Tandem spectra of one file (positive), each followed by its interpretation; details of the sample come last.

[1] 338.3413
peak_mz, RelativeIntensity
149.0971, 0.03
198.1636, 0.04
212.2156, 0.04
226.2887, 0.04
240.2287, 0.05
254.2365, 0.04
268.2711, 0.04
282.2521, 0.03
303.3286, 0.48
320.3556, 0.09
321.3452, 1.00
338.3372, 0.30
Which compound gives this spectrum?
Tentative composition C22H44NO+. This scan alone may not settle the call. Much of the strong signal is not assigned to this ion. Retention 855 s.

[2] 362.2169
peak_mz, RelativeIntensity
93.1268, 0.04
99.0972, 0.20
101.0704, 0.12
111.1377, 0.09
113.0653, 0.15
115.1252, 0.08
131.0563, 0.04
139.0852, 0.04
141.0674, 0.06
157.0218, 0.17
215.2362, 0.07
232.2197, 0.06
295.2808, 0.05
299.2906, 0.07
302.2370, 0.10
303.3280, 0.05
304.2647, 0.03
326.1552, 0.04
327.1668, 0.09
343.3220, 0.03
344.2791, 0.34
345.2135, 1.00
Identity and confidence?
Composition C17H32NO7+; not identified further. This scan alone may not settle the call. Estimated probability 0.95. Retention 849 s.
Peak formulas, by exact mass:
- 215.2362 = C14H31O+

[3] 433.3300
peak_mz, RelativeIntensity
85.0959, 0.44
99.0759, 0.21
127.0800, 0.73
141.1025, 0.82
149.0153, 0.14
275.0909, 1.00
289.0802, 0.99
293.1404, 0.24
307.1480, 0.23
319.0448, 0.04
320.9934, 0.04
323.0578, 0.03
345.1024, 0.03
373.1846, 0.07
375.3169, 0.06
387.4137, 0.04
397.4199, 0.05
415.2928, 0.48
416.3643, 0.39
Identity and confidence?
Tentative composition C27H45O4+. This scan alone may not settle the call. Much of the strong signal is not assigned to this ion. Retention 884 s.

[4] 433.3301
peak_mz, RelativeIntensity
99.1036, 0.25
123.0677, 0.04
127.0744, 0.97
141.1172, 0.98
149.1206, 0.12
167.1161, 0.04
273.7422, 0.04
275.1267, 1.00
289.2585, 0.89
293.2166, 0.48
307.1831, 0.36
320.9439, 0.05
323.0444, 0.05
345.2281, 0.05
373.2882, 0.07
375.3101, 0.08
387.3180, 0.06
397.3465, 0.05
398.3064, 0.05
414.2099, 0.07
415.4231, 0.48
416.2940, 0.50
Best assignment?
Tentative composition C27H45O4+. This scan alone may not settle the call. Much of the strong signal is not assigned to this ion. Retention 860 s.

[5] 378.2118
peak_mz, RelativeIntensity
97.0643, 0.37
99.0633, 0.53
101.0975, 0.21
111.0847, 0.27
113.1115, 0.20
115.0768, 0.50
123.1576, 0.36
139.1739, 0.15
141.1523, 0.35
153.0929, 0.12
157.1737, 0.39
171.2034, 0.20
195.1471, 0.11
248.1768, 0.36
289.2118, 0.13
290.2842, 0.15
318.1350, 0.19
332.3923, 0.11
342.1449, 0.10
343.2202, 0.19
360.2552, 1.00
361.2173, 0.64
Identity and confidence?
Tentative composition C17H32NO8+. This scan alone may not settle the call. Retention 793 s.

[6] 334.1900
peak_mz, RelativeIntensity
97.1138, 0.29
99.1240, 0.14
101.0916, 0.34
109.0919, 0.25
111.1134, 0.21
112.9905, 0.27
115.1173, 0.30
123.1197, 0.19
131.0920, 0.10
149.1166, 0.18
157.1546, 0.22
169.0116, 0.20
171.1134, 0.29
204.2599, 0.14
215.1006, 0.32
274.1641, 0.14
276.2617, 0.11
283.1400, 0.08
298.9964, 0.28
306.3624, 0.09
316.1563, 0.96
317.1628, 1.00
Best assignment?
By mass alone: 149.1166 C7H17O3+. Retention 832 s.

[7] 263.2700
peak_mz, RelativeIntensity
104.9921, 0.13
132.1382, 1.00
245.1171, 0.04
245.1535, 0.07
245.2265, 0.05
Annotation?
Tentative composition C14H35N2O2+. Estimated probability 0.74. Retention 776 s.
Peak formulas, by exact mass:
- 132.1382 = C7H18NO+

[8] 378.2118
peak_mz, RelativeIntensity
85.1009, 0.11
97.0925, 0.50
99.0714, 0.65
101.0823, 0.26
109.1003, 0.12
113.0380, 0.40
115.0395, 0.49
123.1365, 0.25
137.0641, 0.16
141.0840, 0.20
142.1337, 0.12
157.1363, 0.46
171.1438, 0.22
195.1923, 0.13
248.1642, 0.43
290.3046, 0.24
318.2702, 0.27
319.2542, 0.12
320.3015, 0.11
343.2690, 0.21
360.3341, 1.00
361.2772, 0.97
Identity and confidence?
By mass alone: 142.1337 C7H16N3+, 115.0395 C5H7O3+, 113.0380 C9H5+, 85.1009 C6H13+. Retention 873 s.

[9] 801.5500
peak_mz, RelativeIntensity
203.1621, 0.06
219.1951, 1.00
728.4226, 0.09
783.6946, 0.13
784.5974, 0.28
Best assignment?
Likely formula C48H69N3O6 ([M+NH4]+, ion C48H73N4O6+). Likely class: Benzene and substituted derivatives. Another ion of the same compound would help confirm this. Estimated probability 0.75. Retention 866 s.
Peak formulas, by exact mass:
- 219.1951 = C12H27O3+

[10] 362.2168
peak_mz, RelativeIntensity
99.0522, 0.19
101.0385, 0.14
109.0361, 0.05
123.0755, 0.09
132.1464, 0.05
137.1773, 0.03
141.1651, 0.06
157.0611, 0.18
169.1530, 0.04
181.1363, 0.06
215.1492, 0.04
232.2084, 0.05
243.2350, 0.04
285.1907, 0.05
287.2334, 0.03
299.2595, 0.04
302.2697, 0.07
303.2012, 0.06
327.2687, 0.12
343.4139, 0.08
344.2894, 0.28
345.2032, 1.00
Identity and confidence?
Composition C17H32NO7+; not identified further. This scan alone may not settle the call. Retention 794 s.

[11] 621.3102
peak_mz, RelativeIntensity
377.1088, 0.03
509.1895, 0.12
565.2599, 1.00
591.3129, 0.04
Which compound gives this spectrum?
Composition C33H51O7P2+; not identified further. This scan alone may not settle the call. Retention 780 s.

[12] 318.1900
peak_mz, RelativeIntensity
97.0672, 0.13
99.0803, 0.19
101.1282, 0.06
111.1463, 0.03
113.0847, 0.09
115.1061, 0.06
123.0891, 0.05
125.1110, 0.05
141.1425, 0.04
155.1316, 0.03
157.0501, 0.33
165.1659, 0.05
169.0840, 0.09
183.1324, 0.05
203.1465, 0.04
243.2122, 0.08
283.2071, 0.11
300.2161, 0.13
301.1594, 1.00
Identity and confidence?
Tentative composition C15H28NO6+. This scan alone may not settle the call. Retention 861 s.

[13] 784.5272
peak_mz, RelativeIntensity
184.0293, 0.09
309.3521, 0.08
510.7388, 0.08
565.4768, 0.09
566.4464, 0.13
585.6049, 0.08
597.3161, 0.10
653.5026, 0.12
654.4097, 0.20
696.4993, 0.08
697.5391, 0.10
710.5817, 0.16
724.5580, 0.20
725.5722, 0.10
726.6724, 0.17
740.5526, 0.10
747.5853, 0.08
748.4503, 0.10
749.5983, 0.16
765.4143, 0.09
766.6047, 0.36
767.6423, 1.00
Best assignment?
Tentative composition C46H75NO7P+. This scan alone may not settle the call. Retention 872 s.

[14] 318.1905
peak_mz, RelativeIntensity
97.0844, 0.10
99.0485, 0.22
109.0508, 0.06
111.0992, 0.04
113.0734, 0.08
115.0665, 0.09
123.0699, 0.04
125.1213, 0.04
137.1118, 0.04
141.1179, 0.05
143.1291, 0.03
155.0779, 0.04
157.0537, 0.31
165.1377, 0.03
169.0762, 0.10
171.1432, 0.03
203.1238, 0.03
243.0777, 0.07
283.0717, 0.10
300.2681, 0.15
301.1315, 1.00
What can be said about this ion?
Composition C15H28NO6+; not identified further. This scan alone may not settle the call. Much of the strong signal is not assigned to this ion. Retention 885 s.

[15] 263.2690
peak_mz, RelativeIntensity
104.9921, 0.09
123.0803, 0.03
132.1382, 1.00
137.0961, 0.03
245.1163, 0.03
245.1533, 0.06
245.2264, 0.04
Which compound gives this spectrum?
Tentative composition C14H35N2O2+. Estimated probability 0.74. Retention 827 s.
Peak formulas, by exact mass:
- 132.1382 = C7H18NO+

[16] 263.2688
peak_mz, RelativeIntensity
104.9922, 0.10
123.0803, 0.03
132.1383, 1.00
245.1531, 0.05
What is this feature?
Tentative composition C14H35N2O2+. Estimated probability 0.74. Retention 862 s.
Peak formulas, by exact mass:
- 132.1383 = C7H18NO+

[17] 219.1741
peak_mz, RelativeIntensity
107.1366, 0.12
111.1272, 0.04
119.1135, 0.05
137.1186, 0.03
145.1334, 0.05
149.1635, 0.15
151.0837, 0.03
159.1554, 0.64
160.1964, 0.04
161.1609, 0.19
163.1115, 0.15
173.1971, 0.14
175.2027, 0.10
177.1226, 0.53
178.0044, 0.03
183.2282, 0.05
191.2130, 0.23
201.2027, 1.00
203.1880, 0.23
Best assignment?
Tentative composition C15H23O+. This scan alone may not settle the call. Much of the strong signal is not assigned to this ion. Retention 888 s.

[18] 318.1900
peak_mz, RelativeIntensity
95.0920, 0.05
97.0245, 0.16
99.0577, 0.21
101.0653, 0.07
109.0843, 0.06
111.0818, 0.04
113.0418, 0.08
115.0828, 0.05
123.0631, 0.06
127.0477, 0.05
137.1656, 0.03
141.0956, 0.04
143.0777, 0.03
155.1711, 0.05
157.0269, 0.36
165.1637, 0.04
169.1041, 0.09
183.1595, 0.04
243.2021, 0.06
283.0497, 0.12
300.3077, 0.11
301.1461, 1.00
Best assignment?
Composition C15H28NO6+; not identified further. This scan alone may not settle the call. Much of the strong signal is not assigned to this ion. Retention 769 s.

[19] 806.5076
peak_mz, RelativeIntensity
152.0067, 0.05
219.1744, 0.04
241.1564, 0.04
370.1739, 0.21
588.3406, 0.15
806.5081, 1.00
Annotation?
[M+Na]+ of C48H69N3O6; a weak lead is CC(C)Cc1cc(Cn2c(=O)n(Cc3cc(CC(C)C)c(O)c(C(C)(C)C)c3)c(=O)n(Cc3cc(CC(C)C)c(O)c(C(C)(C)C)c3)c2=O)cc(C(C)(C)C)c1O or something close to it. Likely class: Benzene and substituted derivatives. Estimated probability 0.51. Retention 868 s.
Candidates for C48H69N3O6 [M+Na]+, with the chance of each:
- Irganox 3114, CC(C)(C)c1cc(Cn2c(=O)n(Cc3cc(C(C)(C)C)c(O)c(C(C)(C)C)c3)c(=O)n(Cc3cc(C(C)(C)C)c(O)c(C(C)(C)C)c3)c2=O)cc(C(C)(C)C)c1O (0.30)
- CC(C)Cc1cc(Cn2c(=O)n(Cc3cc(CC(C)C)c(O)c(C(C)(C)C)c3)c(=O)n(Cc3cc(CC(C)C)c(O)c(C(C)(C)C)c3)c2=O)cc(C(C)(C)C)c1O (0.03)
- something else (0.67)
Peak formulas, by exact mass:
- 806.5081 = precursor
- 370.1739 = C18H25N3NaO4+
- 241.1564 = C15H22NaO+
- 219.1744 = C15H23O+
- 152.0067 = C3H3N3NaO3+

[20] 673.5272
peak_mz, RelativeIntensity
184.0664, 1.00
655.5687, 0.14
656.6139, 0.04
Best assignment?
Tentative composition C37H74N2O6P+. This scan alone may not settle the call. Retention 841 s.

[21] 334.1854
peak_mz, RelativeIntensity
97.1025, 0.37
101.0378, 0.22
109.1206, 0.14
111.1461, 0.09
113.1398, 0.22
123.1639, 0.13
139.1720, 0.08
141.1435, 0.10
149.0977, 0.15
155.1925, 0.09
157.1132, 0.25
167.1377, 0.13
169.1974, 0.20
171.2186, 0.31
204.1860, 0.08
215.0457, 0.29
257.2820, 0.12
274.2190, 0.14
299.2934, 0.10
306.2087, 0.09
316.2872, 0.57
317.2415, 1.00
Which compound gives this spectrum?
Composition C15H28NO7+; not identified further. This scan alone may not settle the call. Retention 822 s.

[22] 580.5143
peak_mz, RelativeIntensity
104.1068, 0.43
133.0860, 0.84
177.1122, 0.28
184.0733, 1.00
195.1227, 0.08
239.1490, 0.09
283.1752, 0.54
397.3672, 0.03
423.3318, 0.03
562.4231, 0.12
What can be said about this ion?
By mass alone: 133.0860 C6H13O3+, 104.1068 C5H14NO+. Retention 804 s.

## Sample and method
Species: Homo sapiens
Instrument: LTQ Velos ETD
Study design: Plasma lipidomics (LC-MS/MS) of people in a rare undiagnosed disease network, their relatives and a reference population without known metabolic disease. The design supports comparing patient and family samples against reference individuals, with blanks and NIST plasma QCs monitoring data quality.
This injection: material: blood plasma; clinical group: reference population, no known metabolic disease; method: LC-MS/MS lipidomics positive mode
Data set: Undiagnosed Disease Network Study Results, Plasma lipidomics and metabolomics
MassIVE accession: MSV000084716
